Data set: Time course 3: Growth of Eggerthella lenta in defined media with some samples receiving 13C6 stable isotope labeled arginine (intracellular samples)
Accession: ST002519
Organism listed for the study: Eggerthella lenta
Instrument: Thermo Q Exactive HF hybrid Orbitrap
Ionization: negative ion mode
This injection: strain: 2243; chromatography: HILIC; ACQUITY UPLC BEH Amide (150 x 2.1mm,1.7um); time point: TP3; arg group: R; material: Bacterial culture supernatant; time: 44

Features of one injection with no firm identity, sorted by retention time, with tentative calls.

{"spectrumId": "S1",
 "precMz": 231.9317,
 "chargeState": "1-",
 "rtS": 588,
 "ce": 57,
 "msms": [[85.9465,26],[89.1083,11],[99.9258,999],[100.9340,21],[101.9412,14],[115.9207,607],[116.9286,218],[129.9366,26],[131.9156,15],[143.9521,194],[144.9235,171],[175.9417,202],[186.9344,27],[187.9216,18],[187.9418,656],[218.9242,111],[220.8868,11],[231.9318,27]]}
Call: Reads as inorganic or metal-containing ion.

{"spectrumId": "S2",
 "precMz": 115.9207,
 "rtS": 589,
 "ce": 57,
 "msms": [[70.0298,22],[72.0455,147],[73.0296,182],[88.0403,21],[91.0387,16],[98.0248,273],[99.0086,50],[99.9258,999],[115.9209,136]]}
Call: Not annotated.

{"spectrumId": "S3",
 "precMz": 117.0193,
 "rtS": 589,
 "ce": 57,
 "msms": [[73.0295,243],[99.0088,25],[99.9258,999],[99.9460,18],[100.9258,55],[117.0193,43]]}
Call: The ion is C4H5O4-. The spectrum may be mixed.

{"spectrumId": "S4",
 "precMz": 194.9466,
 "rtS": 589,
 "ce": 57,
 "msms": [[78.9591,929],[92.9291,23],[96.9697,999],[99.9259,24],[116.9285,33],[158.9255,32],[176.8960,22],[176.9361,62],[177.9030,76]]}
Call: Reads as inorganic or metal-containing ion.

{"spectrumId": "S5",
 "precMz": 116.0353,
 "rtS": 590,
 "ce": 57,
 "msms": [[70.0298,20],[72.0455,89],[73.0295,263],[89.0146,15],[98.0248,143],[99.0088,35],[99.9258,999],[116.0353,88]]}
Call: The ion is C4H6NO3-. Much of the strong signal is not assigned to this ion. The spectrum may be mixed.

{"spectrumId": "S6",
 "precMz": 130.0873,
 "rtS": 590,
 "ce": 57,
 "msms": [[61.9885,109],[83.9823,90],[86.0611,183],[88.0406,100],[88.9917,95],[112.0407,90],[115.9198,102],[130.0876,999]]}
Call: The ion is C6H12NO2-.

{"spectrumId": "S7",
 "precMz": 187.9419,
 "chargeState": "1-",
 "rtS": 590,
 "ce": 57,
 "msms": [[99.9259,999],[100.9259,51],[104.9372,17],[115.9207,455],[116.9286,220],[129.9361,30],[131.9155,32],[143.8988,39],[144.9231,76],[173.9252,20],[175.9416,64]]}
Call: Reads as inorganic or metal-containing ion.

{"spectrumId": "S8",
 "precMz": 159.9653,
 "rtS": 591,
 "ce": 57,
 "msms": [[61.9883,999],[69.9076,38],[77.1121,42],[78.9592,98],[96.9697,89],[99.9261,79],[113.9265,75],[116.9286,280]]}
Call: Likely salt cluster ion: H3NO7P-.

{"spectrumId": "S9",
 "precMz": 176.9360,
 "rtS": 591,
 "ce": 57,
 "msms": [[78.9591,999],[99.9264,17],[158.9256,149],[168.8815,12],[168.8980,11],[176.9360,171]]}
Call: Mass differences fit H2O to 158.9256, H3PO4 to 78.9591.

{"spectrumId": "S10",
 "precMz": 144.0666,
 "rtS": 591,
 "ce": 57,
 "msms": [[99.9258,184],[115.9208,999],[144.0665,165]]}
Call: The ion is C6H10NO3-. A better scan would help confirm this. Much of the strong signal is not assigned to this ion.

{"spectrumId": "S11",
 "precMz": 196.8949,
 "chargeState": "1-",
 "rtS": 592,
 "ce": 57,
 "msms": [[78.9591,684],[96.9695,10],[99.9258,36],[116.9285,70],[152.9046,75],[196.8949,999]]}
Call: Reads as inorganic or metal-containing ion. A better scan would help confirm this.

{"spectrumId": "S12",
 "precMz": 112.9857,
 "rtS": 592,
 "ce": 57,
 "msms": [[68.9958,999,"CF3-"],[87.9818,26],[112.9856,54,"precursor"]]}
Call: Tentatively Trifluoroacetic acid, O=C(O)C(F)(F)F or a related isomer (C2HF3O2, [M-H]-).
Chance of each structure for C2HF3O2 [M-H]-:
Trifluoroacetic acid, O=C(O)C(F)(F)F (0.48)
none of these (0.52)

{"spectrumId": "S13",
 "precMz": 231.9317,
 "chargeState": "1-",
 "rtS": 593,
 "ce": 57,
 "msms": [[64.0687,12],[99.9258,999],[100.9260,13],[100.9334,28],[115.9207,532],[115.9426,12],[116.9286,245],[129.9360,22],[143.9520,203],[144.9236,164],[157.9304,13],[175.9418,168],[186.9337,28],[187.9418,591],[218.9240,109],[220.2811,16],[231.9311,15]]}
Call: Reads as inorganic or metal-containing ion.

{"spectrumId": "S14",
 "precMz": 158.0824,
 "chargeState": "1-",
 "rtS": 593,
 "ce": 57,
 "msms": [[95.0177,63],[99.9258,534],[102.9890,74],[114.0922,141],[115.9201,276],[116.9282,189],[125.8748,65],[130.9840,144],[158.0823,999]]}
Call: Likely formula C7H13NO3 ([M-H]-, ion C7H12NO3-). Much of the strong signal is not assigned to this ion.

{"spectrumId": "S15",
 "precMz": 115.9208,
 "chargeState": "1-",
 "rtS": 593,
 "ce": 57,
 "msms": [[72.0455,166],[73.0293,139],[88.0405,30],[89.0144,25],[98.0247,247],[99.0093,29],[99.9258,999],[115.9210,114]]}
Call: Not annotated.
